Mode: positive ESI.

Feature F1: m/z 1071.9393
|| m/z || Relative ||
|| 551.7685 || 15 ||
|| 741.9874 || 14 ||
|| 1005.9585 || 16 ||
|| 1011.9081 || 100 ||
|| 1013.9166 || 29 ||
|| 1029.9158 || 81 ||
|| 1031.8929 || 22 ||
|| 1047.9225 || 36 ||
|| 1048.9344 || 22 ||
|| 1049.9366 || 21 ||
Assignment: Ion formula probably C63H128N2O8P+. Retention time: 742 s.

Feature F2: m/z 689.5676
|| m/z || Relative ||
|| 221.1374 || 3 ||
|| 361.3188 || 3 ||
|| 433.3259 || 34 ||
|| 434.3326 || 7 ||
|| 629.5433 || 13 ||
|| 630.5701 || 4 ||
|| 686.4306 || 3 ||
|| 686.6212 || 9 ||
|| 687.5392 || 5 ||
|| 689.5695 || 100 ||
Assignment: Tentative formulas, best first: C38H77N2O8+, score 0.10. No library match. Retention time: 716 s.

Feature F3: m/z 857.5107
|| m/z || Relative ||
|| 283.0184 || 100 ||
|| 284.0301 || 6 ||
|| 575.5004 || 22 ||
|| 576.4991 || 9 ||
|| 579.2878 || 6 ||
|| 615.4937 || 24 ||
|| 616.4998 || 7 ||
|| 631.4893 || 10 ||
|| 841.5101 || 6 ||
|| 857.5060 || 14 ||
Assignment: Probably PI 34:2, C43H79O13P, as [M+Na]+. This scan alone may not settle the call. Estimated probability 0.80. Retention time: 727 s.
Assigned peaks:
  857.5060: C43H79NaO13P+ precursor
  631.4893: C37H68NaO6+
  615.4937: C37H68NaO5+
  579.2878: C25H49NaO11P+
  283.0184: C6H13NaO9P+

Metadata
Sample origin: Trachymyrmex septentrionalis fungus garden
Mass spectrometer: maXis
Study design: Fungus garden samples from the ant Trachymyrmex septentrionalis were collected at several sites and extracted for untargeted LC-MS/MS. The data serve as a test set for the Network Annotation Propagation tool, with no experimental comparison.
Material: fungus garden
Extract: dichloromethane/methanol
Method: C18 reversed phase, ESI, maXis Q-TOF
Project: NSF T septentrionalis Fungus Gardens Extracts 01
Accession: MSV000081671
